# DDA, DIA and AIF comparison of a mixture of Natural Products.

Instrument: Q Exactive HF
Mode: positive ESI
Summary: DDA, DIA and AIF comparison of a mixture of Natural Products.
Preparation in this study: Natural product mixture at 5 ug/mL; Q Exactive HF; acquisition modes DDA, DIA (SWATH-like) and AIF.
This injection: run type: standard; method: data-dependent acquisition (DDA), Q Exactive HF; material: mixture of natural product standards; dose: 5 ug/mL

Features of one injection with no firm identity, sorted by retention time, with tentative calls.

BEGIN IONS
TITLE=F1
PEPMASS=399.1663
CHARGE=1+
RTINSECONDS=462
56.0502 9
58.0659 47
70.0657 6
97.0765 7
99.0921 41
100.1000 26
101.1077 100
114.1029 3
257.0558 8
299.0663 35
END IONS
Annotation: By mass alone: 101.1077 C5H13N2+, 99.0921 C5H11N2+, 97.0765 C5H9N2+, 70.0657 C4H8N+.

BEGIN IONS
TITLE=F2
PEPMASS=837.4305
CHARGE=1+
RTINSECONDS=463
58.0658 100 C3H8N+
71.0735 12
72.0815 17 C4H10N+
99.0920 11 C5H11N2+
113.1076 45 C6H13N2+
115.1232 21 C6H15N2+
413.1818 13
535.2553 8
805.4055 27 C43H57N4O11+ (CH4O lost)
837.4266 54 precursor
END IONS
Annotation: Tentatively COC1C=COC2(C)Oc3c(C)c(O)c4c(O)c(c(C=NN5CCCN(C)CC5)c(O)c4c3C2=O)NC(=O)C(C)=CC=CC(C)C(O)C(C)C(O)C(C)C(OC(C)=O)C1C or a related isomer (C44H60N4O12, [M+H]+).
Possible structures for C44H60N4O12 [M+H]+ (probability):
  Rifametane, CCN(CC)C(C)=NN=Cc1c2c(O)c3c(O)c(C)c4c(c3c1O)C(=O)C(C)(OC=CC(OC)C(C)C(OC(C)=O)C(C)C(O)C(C)C(O)C(C)C=CC=C(C)C(=O)N2)O4 (24%)
  CCN1CCN(N=Cc2c3c(O)c4c(O)c(C)c5c(c4c2O)C(=O)C(C)(OC=CC(OC)C(C)C(OC(C)=O)C(C)C(O)C(C)C(O)C(C)C=CC=C(C)C(=O)N3)O5)CC1 (23%)
  COC1C=COC2(C)Oc3c(C)c(O)c4c(O)c(c(C=NN5CCCN(C)CC5)c(O)c4c3C2=O)NC(=O)C(C)=CC=CC(C)C(O)C(C)C(O)C(C)C(OC(C)=O)C1C (7%)
  not listed (46%)

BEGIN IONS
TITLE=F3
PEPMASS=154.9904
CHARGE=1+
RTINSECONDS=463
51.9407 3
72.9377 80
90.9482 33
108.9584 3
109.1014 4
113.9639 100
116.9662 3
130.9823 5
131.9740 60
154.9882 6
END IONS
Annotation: Likely inorganic or metal-containing ion.

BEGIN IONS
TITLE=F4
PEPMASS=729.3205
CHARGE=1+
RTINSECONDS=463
98.0840 7
101.1078 8 C5H13N2+
205.0947 7 C9H14N2NaO2+
294.1420 9
405.2080 18
462.1645 13 C23H25N3NaO6+
474.2280 8
572.2404 11
618.2523 18 C30H37N5NaO8+ (C6H9NO lost)
729.3235 100 precursor
END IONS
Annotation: Best ion formula, uncertain: C36H46N6NaO9+.
Possible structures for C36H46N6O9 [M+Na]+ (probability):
  CC1CC2C(=O)OCC(NC(=O)C(Cc3ccccc3)NC(=O)Cc3ccco3)C(=O)N3CCCC3C(=O)N(C)C(C)C(=O)NC(C)C(=O)N2C1 (in silico) (12%)
  CC1CC2C(=O)OCC(NC(=O)C(Cc3ccccc3)NC(=O)C=CC=CC=O)C(=O)N3CCCC3C(=O)N(C)C(C)C(=O)NC(C)C(=O)N2C1 (in silico) (4%)
  not listed (84%)

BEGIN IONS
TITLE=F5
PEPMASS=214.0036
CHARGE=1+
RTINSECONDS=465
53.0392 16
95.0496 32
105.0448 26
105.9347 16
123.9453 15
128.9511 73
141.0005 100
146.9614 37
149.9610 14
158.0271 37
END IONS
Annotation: Unassigned.

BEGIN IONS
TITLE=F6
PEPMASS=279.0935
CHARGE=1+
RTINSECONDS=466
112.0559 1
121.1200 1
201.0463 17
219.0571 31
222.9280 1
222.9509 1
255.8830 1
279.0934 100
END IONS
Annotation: Tentatively Triphenylphosphine oxide, O=P(c1ccccc1)(c1ccccc1)c1ccccc1 (C18H15OP, [M+H]+).

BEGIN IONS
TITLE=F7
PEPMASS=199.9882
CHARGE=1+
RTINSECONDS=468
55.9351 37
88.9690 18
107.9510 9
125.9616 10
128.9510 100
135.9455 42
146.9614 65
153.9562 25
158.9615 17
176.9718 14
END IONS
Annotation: Likely inorganic or metal-containing ion.

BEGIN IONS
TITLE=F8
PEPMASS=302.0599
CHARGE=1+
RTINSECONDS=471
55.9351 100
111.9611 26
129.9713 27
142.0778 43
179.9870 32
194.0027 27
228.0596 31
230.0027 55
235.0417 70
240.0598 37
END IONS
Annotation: Likely iron adduct ion: FeC15H18O3+.

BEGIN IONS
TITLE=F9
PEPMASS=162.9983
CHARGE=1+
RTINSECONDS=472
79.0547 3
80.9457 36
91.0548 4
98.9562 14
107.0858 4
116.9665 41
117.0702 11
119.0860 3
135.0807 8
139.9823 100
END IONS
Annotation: Likely inorganic or metal-containing ion.

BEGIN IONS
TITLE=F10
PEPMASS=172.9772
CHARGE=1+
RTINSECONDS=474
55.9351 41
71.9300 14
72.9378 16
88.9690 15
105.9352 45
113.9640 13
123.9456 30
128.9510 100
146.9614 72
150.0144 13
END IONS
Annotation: Likely inorganic or metal-containing ion.

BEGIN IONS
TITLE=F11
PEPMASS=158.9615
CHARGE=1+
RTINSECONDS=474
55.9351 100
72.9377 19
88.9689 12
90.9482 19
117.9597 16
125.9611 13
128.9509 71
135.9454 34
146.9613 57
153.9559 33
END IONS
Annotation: Likely inorganic or metal-containing ion.

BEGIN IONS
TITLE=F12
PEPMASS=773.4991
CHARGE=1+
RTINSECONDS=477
135.1159 5
216.2107 5
217.1987 33
255.2115 11 C19H27+
303.3315 9
351.2311 10
369.2404 14
387.2527 100 C24H35O4+
670.9187 6
726.8161 5
END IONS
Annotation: Tentatively Bufalin, CC12CCC(O)CC1CCC1C2CCC2(C)C(c3ccc(=O)oc3)CCC12O (C24H34O4, [2M+H]+). Class: Steroids and steroid derivatives. This ion alone may not settle the call.

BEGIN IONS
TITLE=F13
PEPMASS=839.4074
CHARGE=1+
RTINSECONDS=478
70.0658 15 C4H8N+
83.0610 6 C4H7N2+
97.0765 49 C5H9N2+
98.0843 100
99.0922 77 C5H11N2+
100.1002 9
101.1079 25 C5H13N2+
299.0662 6 C15H11N2O5+
300.0738 14 C15H12N2O5+•
398.1585 26
END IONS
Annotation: Tentatively COC1C=COC2(C)Oc3c(C)c(O)c4c(O)c(c(C=NN5CCN(C)CC5)c(O)c4c3C2=O)NC(=O)C(CO)=CC=CC(C)C(O)C(C)C(O)C(C)C(OC(C)=O)C1C or a related isomer (C43H58N4O13, [M+H]+). Class: Naphthofurans.

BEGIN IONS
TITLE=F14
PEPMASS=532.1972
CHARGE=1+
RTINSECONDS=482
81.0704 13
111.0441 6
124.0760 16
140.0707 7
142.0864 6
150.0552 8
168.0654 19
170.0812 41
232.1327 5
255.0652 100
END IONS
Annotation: Formula candidates: C30H30NO8+, score 0.87. The first would be C30H29NO8 as [M+H]+. If C30H30NO8+: main product ions: 255.0652 C15H11O4+, 232.1327 C14H18NO2+, 170.0812 C8H12NO3+, 168.0654 C8H10NO3+, 150.0552 C8H8NO2+, 142.0864 C7H12NO2+, 140.0707 C7H10NO2+, 124.0760 C7H10NO+, 111.0441 C6H7O2+, 81.0704 C6H9+.

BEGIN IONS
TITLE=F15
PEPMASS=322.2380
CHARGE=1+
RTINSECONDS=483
57.0705 13 C4H9+
74.0971 100 C4H12N+
303.3364 6
314.0316 4
320.6752 5
END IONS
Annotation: Likely formula C19H31NO3 ([M+H]+, ion C19H32NO3+).
Possible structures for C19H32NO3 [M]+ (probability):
  CC[N+](C)(C)CC1C(=O)OC23C(CCC4(C)OC42)C(C)CCC13 (16%)
  not listed (84%)

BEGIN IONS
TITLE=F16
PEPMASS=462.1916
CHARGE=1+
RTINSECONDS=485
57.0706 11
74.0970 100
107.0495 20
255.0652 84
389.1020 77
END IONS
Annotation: Formula candidates: C27H28NO6+, score 0.87. The first would be C27H27NO6 as [M+H]+. If C27H28NO6+: peaks explained: 389.1020 C23H17O6+, 255.0652 C15H11O4+, 107.0495 C7H7O+, 74.0970 C4H12N+, 57.0706 C4H9+.

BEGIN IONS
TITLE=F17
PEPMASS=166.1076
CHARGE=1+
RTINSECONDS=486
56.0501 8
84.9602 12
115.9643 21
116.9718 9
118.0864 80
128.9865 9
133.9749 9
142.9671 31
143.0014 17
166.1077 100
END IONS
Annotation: Composition C6H16NO4+; not identified further.

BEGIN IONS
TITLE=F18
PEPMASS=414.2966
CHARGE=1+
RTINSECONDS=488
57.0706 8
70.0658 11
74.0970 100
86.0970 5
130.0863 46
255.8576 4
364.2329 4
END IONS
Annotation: Formula candidates: C21H40N3O5+, score 0.77. The first would be C21H39N3O5 as [M+H]+. If C21H40N3O5+: peaks explained: 130.0863 C6H12NO2+, 86.0970 C5H12N+, 74.0970 C4H12N+, 70.0658 C4H8N+, 57.0706 C4H9+.

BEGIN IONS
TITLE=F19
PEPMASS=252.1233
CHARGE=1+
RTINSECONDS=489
104.1078 5 C5H14NO+ (C8H4O3 lost)
168.8460 4
196.0606 100 C9H10NO4+ (C4H8 lost)
224.0918 88 C11H14NO4+ (C2H4 lost)
252.1233 62 precursor
END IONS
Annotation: [M+H]+ of C13H17NO4, probably CCOC(=O)c1cc(C(=O)OCC)c(C)nc1C.
Possible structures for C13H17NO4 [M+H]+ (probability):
  CCOC(=O)c1cc(C(=O)OCC)c(C)nc1C (73%)
  not listed (27%)

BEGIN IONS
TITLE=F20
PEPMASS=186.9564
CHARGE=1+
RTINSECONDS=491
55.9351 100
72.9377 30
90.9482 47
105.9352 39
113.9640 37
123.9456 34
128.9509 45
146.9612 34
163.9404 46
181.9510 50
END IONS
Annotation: Likely inorganic or metal-containing ion.

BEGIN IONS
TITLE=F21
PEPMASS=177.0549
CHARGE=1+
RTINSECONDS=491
55.9351 4
116.9661 6
121.0288 5 C7H5O2+ (C3H4O lost)
128.9509 10
130.9820 24
135.9458 4
146.9616 8
149.0235 100 C8H5O3+ (C2H4 lost)
153.9561 3
153.9980 20
END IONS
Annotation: Tentatively Monoethyl phthalate, CCOC(=O)c1ccccc1C(=O)O (C10H10O4, [M+H-H2O]+).
Possible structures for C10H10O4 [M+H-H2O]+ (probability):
  Monoethyl phthalate, CCOC(=O)c1ccccc1C(=O)O (61%)
  not listed (39%)

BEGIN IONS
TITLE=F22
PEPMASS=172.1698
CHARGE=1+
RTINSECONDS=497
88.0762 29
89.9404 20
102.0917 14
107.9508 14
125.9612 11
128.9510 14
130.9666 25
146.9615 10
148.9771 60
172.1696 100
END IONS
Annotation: Best ion formula, uncertain: C10H22NO+.

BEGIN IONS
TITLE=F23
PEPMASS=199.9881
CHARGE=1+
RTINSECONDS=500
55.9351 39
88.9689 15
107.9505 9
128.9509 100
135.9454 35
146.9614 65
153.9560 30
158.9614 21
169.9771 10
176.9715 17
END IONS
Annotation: Likely inorganic or metal-containing ion.

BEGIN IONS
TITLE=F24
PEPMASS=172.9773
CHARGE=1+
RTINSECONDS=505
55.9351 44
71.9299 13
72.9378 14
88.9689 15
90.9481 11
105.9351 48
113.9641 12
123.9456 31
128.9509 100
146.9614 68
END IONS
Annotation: Likely inorganic or metal-containing ion.

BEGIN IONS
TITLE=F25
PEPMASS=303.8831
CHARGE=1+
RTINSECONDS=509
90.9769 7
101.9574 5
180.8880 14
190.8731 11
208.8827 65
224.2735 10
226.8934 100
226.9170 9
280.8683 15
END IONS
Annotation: Likely inorganic or metal-containing ion.

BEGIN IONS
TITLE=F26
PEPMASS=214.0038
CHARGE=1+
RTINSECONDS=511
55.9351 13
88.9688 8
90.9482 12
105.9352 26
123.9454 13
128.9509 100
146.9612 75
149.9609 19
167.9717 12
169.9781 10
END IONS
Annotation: Likely inorganic or metal-containing ion.

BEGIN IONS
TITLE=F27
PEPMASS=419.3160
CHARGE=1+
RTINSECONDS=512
57.0706 51 C4H9+
71.0862 100 C5H11+
85.1018 46 C6H13+
88.8690 6
117.1491 6
149.0236 92 C8H5O3+
179.8489 6
191.0501 6
224.9681 7
END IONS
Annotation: Likely formula C26H42O4 ([M+H]+, ion C26H43O4+). Class: Benzene and substituted derivatives.
Possible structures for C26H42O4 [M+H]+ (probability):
  Diisononyl phthalate, CC(C)CCCCCCOC(=O)c1ccccc1C(=O)OCCCCCCC(C)C (30%)
  Bis(3,5,5-trimethylhexyl) phthalate, CC(CCOC(=O)c1ccccc1C(=O)OCCC(C)CC(C)(C)C)CC(C)(C)C (5%)
  bis(2,4-dimethylheptyl) benzene-1,2-dicarboxylate, CCCC(C)CC(C)COC(=O)c1ccccc1C(=O)OCC(C)CC(C)CCC (3%)
  not listed (62%)

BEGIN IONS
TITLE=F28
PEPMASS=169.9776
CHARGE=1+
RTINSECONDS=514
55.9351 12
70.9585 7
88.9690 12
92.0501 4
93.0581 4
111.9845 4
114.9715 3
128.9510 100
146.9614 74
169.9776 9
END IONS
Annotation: Likely inorganic or metal-containing ion.

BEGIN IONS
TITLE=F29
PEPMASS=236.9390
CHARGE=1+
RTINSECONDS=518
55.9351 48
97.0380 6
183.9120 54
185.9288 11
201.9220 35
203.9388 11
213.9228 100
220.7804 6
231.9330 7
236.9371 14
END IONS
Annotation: Likely inorganic or metal-containing ion.

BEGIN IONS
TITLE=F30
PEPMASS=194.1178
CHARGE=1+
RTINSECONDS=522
58.0659 28 C3H8N+ (C8H8O2 lost)
74.0214 3
88.9981 3
107.0493 5 C7H7O+ (C4H9NO lost)
135.0441 85 C8H7O2+ (C3H9N lost)
141.9701 10
170.9734 8
175.0361 3
175.1828 3
194.1176 100 precursor
END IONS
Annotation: Tentatively (4-carboxyphenyl)methyl-trimethylazanium, C[N+](C)(C)Cc1ccc(C(=O)O)cc1 (C11H16NO2, [M]+).
Possible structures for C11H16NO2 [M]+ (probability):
  (4-carboxyphenyl)methyl-trimethylazanium, C[N+](C)(C)Cc1ccc(C(=O)O)cc1 (56%)
  (3-carboxyphenyl)methyl-trimethylazanium, C[N+](C)(C)Cc1cccc(C(=O)O)c1 (6%)
  not listed (38%)
